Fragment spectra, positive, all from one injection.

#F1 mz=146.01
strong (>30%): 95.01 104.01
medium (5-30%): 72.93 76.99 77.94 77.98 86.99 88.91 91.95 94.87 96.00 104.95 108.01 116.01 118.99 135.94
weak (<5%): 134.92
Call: Reads as inorganic or metal-containing ion. This scan alone may not settle the call. RT = 42 s

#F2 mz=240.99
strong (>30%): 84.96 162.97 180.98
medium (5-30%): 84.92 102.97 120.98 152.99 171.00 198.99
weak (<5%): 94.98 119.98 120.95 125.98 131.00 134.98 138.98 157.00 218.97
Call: Reads as inorganic or metal-containing ion. RT = 46 s

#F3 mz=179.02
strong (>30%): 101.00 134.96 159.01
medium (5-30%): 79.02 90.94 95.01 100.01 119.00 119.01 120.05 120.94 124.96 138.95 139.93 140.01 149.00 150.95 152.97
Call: Reads as calcium adduct ion (CaC3H11N2O2S+). RT = 50 s

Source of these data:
Mass spectrometer: Maxis II HD Bruker q-TOF
Study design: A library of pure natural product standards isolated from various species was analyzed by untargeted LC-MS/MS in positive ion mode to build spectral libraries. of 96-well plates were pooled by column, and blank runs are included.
Run type: blank
Project: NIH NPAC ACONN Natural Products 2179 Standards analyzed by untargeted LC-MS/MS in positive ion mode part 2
